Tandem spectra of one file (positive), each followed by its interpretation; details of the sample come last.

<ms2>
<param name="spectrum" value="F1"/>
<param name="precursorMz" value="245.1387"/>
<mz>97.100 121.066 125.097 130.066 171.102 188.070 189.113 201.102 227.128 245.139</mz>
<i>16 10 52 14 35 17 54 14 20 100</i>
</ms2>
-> Composition C12H21O5+; not identified further. Eluted at 177 s.

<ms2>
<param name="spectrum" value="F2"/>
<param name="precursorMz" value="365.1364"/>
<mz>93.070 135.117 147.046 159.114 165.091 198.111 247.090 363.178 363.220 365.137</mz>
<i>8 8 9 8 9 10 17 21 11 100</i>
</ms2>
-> Best ion formula, uncertain: C20H22NaO5+. A better scan would help confirm this. Eluted at 195 s.

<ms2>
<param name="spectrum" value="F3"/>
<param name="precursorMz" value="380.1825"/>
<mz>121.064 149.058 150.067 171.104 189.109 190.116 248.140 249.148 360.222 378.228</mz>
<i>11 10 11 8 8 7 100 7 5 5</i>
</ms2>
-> Best ion formula, uncertain: C18H26N3O6+. Eluted at 180 s.
Annotated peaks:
- 121.064: C8H9O+
- 149.058: C7H7N3O+•
- 150.067: C7H8N3O+
- 248.140: C13H18N3O2+

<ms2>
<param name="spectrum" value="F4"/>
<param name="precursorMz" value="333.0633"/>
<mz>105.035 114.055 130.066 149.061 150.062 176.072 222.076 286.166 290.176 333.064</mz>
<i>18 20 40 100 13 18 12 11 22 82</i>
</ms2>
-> Tentatively Sulfadimethoxine, COc1cc(NS(=O)(=O)c2ccc(N)cc2)nc(OC)n1 (C12H14N4O4S, [M+Na]+). Likely class: Benzene and substituted derivatives. This ion alone may not settle the call. Eluted at 192 s.
Annotated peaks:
- 114.055: C5H8NO2+
- 130.066: C9H8N+
- 149.061: C9H9O2+
- 176.072: C10H10NO2+
- 222.076: C11H12NO4+
- 333.064: precursor

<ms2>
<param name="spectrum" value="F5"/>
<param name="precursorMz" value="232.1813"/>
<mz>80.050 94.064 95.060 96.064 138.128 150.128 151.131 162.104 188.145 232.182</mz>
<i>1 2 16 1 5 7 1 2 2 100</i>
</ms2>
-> Ion C14H22N3+, likely [M+H]+ of C14H21N3; structure open. Eluted at 196 s.
Annotated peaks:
- 80.050: C5H6N+
- 95.060: C5H7N2+
- 138.128: C9H16N+
- 150.128: C10H16N+
- 232.182: precursor

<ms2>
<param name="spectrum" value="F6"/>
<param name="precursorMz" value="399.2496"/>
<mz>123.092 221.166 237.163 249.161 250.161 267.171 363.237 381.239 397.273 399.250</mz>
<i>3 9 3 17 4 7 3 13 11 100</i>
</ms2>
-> Mass differences fit H2O to 381.239. Fragments with one fitting formula: 123.092 C7H11N2+. Eluted at 175 s.

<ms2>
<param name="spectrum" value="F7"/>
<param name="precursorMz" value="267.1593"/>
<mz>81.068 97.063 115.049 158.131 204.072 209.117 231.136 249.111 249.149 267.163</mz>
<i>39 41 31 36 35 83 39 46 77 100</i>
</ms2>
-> Mass differences fit H2O to 249.149. Eluted at 183 s.

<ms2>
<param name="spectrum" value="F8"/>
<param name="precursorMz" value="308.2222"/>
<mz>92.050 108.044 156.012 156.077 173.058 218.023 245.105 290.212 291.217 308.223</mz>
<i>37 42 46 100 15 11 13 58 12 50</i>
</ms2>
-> Ion C18H30NO3+, likely [M+H]+ of C18H29NO3; structure open. Eluted at 193 s.

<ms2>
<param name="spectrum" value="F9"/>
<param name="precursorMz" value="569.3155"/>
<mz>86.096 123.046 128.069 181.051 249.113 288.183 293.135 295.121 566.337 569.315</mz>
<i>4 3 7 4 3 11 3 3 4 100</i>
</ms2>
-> Fragments with one fitting formula: 86.096 C5H12N+. Eluted at 172 s.

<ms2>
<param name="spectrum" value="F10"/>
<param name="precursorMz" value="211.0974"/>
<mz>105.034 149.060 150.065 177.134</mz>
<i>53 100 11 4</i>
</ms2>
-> Likely 2-(2-Hydroxyethoxy)ethyl benzoate, O=C(OCCOCCO)c1ccccc1 (C11H14O4, [M+H]+). Likely class: Benzene and substituted derivatives. A better scan would help confirm this. Eluted at 194 s.
Annotated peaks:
- 105.034: C7H5O+ benzoyl
- 149.060: C9H9O2+ (piece *CCOC(=O)c1ccccc1)
Ranked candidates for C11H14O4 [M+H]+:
- 2-(2-Hydroxyethoxy)ethyl benzoate, O=C(OCCOCCO)c1ccccc1: 0.76
- other: 0.24

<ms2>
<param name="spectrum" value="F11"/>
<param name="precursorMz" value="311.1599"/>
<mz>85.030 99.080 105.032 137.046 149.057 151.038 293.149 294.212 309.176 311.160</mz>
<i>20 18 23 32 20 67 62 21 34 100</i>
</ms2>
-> Best ion formula, uncertain: C15H23N2O5+. A better scan would help confirm this. Eluted at 174 s.

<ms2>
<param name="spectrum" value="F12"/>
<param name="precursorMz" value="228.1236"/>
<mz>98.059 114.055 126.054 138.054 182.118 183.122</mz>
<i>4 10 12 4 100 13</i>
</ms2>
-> Ion C11H18NO4+, likely [M+H]+ of C11H17NO4; structure open. Likely class: Carboxylic acids and derivatives. A better scan would help confirm this. Eluted at 184 s.
Annotated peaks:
- 114.055: C5H8NO2+
- 182.118: C10H16NO2+

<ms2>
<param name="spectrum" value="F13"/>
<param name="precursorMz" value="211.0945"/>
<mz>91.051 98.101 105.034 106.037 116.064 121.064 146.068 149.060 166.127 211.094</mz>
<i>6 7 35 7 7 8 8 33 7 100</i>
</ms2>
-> Best ion formula, uncertain: C9H16NaO4+. Eluted at 181 s.

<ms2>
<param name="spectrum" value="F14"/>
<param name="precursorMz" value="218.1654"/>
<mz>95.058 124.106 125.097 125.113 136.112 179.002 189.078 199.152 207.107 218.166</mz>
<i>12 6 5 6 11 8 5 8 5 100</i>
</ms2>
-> Fragments with one fitting formula: 136.112 C9H14N+. Eluted at 186 s.

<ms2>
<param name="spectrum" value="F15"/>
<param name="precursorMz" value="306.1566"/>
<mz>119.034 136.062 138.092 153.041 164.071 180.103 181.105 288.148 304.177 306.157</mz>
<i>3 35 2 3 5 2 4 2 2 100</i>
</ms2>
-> Best ion formula, uncertain: C14H20N5O3+. Eluted at 176 s.
Annotated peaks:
- 136.062: C5H6N5+
- 153.041: C5H5N4O2+
- 164.071: C9H10NO2+
- 180.103: C10H14NO2+
- 306.157: precursor

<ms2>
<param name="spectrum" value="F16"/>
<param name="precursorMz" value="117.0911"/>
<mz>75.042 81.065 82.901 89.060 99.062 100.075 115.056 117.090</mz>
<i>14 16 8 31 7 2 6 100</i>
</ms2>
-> Ion C6H13O2+, likely [M+H]+ of C6H12O2; structure open. Eluted at 196 s.

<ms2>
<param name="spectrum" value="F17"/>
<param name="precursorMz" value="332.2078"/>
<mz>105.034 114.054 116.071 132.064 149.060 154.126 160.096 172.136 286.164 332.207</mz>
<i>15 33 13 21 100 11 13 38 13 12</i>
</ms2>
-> Best ion formula, uncertain: C16H30NO6+. A better scan would help confirm this. Eluted at 191 s.
Annotated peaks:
- 105.034: C7H5O+
- 114.054: C5H8NO2+
- 116.071: C5H10NO2+
- 149.060: C9H9O2+
- 286.164: C14H24NO5+
- 332.207: precursor

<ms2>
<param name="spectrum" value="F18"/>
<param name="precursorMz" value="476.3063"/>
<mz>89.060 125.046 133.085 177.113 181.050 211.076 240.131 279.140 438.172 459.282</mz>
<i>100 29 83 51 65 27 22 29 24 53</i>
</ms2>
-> Likely decaethylene glycol, OCCOCCOCCOCCOCCOCCOCCOCCOCCOCCO (C20H42O11, [M+NH4]+). Eluted at 169 s.
Annotated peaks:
- 89.060: C4H9O2+ (piece *CCOCCO)
- 133.085: C6H13O3+ (piece *CCOCCOCCO)
- 181.050: C9H9O4+
- 211.076: C14H11O2+
- 459.282: C20H43O11+
Ranked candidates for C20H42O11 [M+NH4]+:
- decaethylene glycol, OCCOCCOCCOCCOCCOCCOCCOCCOCCOCCO: 0.83
- other: 0.17

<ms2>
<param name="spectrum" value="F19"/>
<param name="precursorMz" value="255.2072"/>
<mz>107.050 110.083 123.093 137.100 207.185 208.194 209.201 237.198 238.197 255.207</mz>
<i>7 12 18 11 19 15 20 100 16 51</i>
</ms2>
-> Best ion formula, uncertain: C14H27N2O2+. A better scan would help confirm this. Eluted at 184 s.

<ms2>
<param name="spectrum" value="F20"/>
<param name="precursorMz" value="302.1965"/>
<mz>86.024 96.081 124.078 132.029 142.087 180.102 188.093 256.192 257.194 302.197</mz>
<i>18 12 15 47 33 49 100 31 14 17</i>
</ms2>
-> Ion C15H28NO5+, likely [M+H]+ of C15H27NO5; structure open. Likely class: Carboxylic acids and derivatives. A better scan would help confirm this. Eluted at 177 s.
Annotated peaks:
- 86.024: C3H4NO2+
- 96.081: C6H10N+
- 132.029: C4H6NO4+
- 142.087: C7H12NO2+
- 188.093: C8H14NO4+
- 256.192: C14H26NO3+
- 302.197: precursor

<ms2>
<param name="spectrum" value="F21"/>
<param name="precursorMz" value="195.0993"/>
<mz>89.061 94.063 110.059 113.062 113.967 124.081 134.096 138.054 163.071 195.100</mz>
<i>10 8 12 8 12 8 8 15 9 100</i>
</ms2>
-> Composition C9H16NaO3+; not identified further. This ion alone may not settle the call. Eluted at 190 s.

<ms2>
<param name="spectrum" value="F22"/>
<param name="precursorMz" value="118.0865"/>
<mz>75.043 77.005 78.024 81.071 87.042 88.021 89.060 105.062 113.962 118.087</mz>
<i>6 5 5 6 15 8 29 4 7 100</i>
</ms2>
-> Composition C5H12NO2+; not identified further. Eluted at 195 s.

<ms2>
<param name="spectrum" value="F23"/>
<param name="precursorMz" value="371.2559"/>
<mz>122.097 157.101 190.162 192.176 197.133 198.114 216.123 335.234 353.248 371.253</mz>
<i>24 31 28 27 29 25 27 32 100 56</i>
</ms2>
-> Best ion formula, uncertain: C19H35N2O5+. A better scan would help confirm this. Eluted at 192 s.

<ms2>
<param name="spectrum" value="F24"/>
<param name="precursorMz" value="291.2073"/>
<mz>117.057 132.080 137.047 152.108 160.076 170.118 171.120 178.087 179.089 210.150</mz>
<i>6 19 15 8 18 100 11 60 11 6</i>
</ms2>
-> Best ion formula, uncertain: C17H27N2O2+. Eluted at 180 s.
Annotated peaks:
- 132.080: C9H10N+
- 137.047: C7H7NO2+•
- 152.108: C9H14NO+
- 160.076: C10H10NO+
- 170.118: C9H16NO2+
- 178.087: C10H12NO2+
- 210.150: C12H20NO2+

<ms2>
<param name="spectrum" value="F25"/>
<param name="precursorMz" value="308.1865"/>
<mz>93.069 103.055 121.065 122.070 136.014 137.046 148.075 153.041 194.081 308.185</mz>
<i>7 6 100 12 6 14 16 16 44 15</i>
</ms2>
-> Best ion formula, uncertain: C17H26NO4+. A better scan would help confirm this. Eluted at 180 s.
Annotated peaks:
- 103.055: C8H7+
- 121.065: C8H9O+
- 194.081: C10H12NO3+
- 308.185: precursor

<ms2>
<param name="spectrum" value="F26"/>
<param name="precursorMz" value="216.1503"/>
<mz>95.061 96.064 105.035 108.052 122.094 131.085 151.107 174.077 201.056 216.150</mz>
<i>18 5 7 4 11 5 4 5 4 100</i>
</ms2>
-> Best ion formula, uncertain: C13H18N3+. A better scan would help confirm this. Eluted at 173 s.

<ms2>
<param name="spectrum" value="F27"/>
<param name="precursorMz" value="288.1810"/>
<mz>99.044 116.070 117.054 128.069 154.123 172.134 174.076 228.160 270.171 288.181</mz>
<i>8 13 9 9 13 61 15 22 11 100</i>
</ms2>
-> Composition C14H26NO5+; not identified further. Eluted at 174 s.
Annotated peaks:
- 99.044: C5H7O2+
- 116.070: C5H10NO2+
- 117.054: C5H9O3+
- 154.123: C9H16NO+
- 174.076: C7H12NO4+
- 228.160: C12H22NO3+
- 270.171: C14H24NO4+
- 288.181: precursor

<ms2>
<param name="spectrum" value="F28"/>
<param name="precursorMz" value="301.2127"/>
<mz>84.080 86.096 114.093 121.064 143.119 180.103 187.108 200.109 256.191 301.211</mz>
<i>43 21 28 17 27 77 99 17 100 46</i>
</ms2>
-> Ion C15H29N2O4+, likely [M+H]+ of C15H28N2O4; structure open. Eluted at 170 s.
Annotated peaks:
- 84.080: C5H10N+
- 86.096: C5H12N+
- 121.064: C8H9O+
- 143.119: C7H15N2O+
- 187.108: C8H15N2O3+
- 256.191: C14H26NO3+
- 301.211: precursor

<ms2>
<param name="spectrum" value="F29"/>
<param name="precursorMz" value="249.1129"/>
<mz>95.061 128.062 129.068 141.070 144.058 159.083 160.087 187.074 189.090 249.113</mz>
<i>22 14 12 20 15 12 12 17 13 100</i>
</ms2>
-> Best ion formula, uncertain: C14H17O4+. Possibly formed in the source. Eluted at 170 s.

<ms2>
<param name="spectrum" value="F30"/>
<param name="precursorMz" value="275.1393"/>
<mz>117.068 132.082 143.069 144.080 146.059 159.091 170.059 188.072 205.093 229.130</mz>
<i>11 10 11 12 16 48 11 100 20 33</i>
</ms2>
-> Fragments with one fitting formula: 159.091 C10H11N2+. Eluted at 192 s.

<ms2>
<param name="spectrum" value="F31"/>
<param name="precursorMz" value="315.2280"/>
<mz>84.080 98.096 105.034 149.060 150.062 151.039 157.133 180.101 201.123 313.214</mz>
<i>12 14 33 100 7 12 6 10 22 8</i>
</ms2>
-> Best ion formula, uncertain: C16H31N2O4+. A better scan would help confirm this. Eluted at 173 s.
Annotated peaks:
- 84.080: C5H10N+
- 98.096: C6H12N+
- 105.034: C7H5O+
- 149.060: C9H9O2+
- 151.039: C8H7O3+
- 157.133: C8H17N2O+
- 201.123: C9H17N2O3+

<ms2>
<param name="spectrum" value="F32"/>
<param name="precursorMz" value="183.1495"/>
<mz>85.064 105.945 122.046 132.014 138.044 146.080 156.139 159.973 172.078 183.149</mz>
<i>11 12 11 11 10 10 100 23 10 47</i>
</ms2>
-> Ion C10H19N2O+, likely [M+H]+ of C10H18N2O; structure open. A better scan would help confirm this. Eluted at 193 s.
Annotated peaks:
- 156.139: C9H18NO+
- 183.149: precursor

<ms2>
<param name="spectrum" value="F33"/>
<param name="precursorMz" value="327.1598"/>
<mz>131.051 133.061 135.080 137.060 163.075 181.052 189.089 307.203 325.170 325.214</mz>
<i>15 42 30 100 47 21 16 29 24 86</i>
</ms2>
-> Composition C20H23O4+; not identified further. Eluted at 175 s.

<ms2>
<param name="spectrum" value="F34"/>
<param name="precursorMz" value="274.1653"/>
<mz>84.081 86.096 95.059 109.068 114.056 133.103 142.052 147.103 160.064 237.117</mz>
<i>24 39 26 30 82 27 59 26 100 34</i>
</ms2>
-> Best ion formula, uncertain: C13H24NO5+. A better scan would help confirm this. Much of the strong signal is not assigned to this ion. Eluted at 171 s.

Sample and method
Species: Homo sapiens
Acquired on: maXis
Study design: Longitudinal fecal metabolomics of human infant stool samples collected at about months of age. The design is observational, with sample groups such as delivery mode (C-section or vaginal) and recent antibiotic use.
Treatment: antibiotic use within <6 months
Clinical group: vaginal birth
Material: stool
Extract: 90% EtOH
Study: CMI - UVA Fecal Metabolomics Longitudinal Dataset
Tags: CMI, GNPS, Fecal, Metabolomics
MassIVE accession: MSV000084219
